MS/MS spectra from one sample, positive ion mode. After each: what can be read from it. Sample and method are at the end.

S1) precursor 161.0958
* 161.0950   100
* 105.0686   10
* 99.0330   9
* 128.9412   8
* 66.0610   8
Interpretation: Ion formula C11H13O+; adduct and structure open. A better scan would help confirm this. Observed at 35 s.

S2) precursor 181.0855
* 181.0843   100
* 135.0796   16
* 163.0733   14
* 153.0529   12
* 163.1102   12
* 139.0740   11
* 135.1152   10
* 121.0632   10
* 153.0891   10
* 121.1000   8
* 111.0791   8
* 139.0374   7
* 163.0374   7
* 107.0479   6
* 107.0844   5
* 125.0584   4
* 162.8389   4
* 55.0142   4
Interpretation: Likely formula C10H12O3 ([M+H]+, ion C10H13O3+). Observed at 26 s.
Annotated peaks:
107.0479 C7H7O+ (C3H6O2 lost)
107.0844 C8H11+ (C2H2O3 lost)
111.0791 C7H11O+ (C3H2O2 lost)
121.0632 C8H9O+ (C2H4O2 lost)
125.0584 C7H9O2+ (C3H4O lost)
135.0796 C9H11O+ (CH2O2 lost)
139.0374 C7H7O3+ (C3H6 lost)
139.0740 C8H11O2+ (C2H2O lost)
153.0529 C8H9O3+ (C2H4 lost)
153.0891 C9H13O2+ (CO lost)
163.0733 C10H11O2+ (H2O lost)
181.0843 C10H13O3+ precursor

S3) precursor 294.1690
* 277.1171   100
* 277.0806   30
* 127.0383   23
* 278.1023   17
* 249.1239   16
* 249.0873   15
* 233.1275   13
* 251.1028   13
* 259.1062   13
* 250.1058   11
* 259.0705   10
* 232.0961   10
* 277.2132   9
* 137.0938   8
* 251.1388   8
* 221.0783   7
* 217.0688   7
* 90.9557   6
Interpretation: Reads as metal adduct ion. A better scan would help confirm this. Observed at 92 s.

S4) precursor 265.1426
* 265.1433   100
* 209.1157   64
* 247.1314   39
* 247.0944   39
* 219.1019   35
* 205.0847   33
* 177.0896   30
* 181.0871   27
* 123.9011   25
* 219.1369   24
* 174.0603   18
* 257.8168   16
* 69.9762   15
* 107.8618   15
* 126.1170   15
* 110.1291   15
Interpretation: Ion formula C15H21O4+; adduct and structure open. Observed at 12 s.

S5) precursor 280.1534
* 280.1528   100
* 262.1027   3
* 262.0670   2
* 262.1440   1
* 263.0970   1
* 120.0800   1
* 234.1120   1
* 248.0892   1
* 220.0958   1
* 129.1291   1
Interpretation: Ion formula C15H22NO4+; adduct and structure open. Another ion of the same compound would help confirm this. Observed at 79 s.

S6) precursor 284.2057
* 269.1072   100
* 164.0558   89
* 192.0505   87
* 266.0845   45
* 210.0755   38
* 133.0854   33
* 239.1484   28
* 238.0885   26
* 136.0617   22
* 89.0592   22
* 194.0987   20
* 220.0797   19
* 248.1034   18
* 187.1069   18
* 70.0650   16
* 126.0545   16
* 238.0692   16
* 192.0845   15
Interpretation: Ion formula C12H30NO6+; adduct and structure open. A better scan would help confirm this. Observed at 49 s.

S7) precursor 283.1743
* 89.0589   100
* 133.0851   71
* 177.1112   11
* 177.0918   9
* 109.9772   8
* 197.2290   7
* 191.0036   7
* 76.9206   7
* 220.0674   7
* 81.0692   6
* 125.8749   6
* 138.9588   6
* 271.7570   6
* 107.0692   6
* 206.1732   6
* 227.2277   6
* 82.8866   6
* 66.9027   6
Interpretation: Tentatively Hexaethylene glycol, OCCOCCOCCOCCOCCOCCO (C12H26O7, [M+H]+). A better scan would help confirm this. Observed at 6 s.
Annotated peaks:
81.0692 C6H9+
89.0589 C4H9O2+ (C8H18O5 lost)
107.0692 C4H11O3+ (C8H16O4 lost)
133.0851 C6H13O3+ (C6H14O4 lost)
177.1112 C8H17O4+ (C4H10O3 lost)
Structure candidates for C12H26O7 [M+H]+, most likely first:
Hexaethylene glycol, OCCOCCOCCOCCOCCOCCO, p=0.63
not listed, p=0.37

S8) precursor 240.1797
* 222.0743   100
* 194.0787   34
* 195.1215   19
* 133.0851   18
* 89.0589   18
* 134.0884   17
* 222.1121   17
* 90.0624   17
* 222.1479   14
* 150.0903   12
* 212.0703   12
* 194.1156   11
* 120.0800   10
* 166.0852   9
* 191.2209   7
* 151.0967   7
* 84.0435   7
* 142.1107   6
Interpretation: Ion formula C10H26NO5+; adduct and structure open. A better scan would help confirm this. Observed at 56 s.

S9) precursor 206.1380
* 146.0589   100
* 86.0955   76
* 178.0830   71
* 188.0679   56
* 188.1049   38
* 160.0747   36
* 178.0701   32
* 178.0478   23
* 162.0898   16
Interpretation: Likely formula C9H19NO4 ([M+H]+, ion C9H20NO4+). Observed at 72 s.

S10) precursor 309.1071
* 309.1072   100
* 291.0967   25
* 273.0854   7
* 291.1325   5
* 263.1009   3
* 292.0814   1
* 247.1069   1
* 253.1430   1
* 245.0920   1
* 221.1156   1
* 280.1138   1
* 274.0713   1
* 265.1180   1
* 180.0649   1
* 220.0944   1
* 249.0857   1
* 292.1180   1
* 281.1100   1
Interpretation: Ion formula C14H17N2O6+; adduct and structure open. Observed at 69 s.

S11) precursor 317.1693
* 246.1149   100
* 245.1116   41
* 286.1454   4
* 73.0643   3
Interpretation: Best ion formula, uncertain: C14H25N2O6+. A better scan would help confirm this. Observed at 74 s.

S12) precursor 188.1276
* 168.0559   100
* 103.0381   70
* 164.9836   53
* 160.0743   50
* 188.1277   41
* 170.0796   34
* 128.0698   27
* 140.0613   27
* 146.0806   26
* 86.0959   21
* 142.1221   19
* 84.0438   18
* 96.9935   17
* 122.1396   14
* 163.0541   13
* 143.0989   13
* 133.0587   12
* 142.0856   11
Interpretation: Best ion formula, uncertain: C9H18NO3+. Observed at 64 s.

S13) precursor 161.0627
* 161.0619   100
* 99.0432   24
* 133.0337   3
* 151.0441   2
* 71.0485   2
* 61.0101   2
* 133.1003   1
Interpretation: Best ion formula, uncertain: C7H13O2S+. A better scan would help confirm this. Observed at 40 s.
Annotated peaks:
61.0101 C2H5S+ (C5H8O2 lost)
71.0485 C4H7O+ (C3H6OS lost)
99.0432 C5H7O2+ (C2H6S lost)
161.0619 C7H13O2S+ precursor
Structure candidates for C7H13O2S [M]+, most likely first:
[(E)-4-methoxy-4-oxobut-2-enyl]-dimethylsulfanium, COC(=O)C=CC[S+](C)C, p=0.07
C=C(C[S+](C)C)C(=O)OC (in silico), p=0.04
CC(=O)C(=O)CC[S+](C)C (in silico), p=0.03
not listed, p=0.86

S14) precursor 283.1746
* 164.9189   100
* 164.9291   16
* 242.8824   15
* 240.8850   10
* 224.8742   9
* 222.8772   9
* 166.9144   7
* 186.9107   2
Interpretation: Ion formula C12H27O7+; adduct and structure open. A better scan would help confirm this. Some main peaks are unassigned, so the spectrum may be mixed. Observed at 35 s.

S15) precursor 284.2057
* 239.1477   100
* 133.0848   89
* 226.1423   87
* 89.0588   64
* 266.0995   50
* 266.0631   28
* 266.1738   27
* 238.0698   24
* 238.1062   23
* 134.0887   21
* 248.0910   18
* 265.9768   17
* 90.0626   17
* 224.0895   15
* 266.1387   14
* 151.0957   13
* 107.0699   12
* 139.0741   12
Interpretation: Ion formula C12H30NO6+; adduct and structure open. A better scan would help confirm this. Observed at 83 s.

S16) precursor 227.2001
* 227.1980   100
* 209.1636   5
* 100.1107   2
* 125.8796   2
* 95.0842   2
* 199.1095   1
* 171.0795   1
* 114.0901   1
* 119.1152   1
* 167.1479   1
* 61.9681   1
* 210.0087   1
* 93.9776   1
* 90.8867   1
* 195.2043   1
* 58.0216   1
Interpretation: Best ion formula, uncertain: C14H27O2+. This spectrum alone may not be enough to confirm it. Observed at 33 s.

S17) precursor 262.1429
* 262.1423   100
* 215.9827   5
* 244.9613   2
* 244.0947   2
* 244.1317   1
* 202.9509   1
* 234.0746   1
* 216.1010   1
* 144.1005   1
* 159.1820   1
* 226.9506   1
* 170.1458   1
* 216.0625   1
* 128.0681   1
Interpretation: Best ion formula, uncertain: C15H20NO3+. A better scan would help confirm this. Observed at 90 s.

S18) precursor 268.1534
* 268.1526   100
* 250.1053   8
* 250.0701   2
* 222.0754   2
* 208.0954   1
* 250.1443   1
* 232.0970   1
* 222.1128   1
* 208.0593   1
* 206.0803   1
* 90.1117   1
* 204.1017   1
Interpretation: Best ion formula, uncertain: C14H22NO4+. Another ion of the same compound would help confirm this. Observed at 77 s.

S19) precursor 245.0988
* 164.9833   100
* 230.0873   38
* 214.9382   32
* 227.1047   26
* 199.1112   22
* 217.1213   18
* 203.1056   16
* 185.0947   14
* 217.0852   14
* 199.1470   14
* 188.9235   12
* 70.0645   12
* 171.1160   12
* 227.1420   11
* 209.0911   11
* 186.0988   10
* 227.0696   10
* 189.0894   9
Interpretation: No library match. Formula: undetermined. Small ions: 171.1160 C13H15+, 70.0645 C4H8N+. Observed at 48 s.

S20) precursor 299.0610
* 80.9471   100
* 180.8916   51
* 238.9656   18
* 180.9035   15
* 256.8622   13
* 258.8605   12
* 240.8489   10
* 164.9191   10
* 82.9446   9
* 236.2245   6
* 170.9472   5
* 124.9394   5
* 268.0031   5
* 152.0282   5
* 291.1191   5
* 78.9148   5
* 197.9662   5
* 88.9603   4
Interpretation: Reads as inorganic or metal-containing ion. Observed at 34 s.

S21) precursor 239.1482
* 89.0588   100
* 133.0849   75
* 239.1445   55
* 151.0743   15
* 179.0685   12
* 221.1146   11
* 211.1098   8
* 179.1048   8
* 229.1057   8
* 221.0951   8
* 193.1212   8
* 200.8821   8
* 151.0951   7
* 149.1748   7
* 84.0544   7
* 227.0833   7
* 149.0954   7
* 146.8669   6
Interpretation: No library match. Ranked ion formulas (unconfirmed): C10H23O6+, score 0.72. If right, neutral C10H22O6, [M+H]+. If C10H23O6+: peaks explained: 151.0951 C6H15O4+, 151.0743 C9H11O2+, 149.0954 C10H13O+, 133.0849 C6H13O3+, 89.0588 C4H9O2+. Observed at 2 s.

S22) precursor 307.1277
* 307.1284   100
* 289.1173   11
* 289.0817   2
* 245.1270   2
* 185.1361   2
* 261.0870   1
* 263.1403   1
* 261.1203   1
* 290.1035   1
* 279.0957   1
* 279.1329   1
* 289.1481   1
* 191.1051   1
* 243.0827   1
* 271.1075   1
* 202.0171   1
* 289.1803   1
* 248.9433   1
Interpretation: Ion formula C15H19N2O5+; adduct and structure open. Observed at 76 s.

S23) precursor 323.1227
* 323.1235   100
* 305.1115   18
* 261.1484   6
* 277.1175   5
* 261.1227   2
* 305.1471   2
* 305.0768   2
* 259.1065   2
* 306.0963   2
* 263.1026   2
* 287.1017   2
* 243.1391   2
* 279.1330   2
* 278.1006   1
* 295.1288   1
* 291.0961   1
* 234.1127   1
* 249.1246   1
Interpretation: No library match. Formula: undetermined. Mass differences fit H2O to 305.1115, CH2O2 + H2O to 259.1065. Observed at 91 s.

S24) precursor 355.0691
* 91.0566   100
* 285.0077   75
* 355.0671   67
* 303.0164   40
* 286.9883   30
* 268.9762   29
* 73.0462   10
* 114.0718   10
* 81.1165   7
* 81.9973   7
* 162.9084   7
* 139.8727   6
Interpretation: Reads as siloxane background ion. A better scan would help confirm this. Observed at 25 s.

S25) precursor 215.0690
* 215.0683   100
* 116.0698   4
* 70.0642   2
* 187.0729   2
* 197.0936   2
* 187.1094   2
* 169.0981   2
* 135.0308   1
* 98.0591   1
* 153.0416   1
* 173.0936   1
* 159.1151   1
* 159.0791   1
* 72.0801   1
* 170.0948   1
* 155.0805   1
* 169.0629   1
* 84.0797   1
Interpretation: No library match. Formula: undetermined. Mass differences fit CO to 187.0729, CH2O2 to 169.0629. Small ions: 98.0591 C5H8NO+, 72.0801 C4H10N+, 70.0642 C4H8N+. Often a marker: 70.0642 (proline immonium); isomers are possible. Observed at 39 s.

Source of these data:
Source given for the study: environmental samples
Acquired on: LTQ Orbitrap Elite
Study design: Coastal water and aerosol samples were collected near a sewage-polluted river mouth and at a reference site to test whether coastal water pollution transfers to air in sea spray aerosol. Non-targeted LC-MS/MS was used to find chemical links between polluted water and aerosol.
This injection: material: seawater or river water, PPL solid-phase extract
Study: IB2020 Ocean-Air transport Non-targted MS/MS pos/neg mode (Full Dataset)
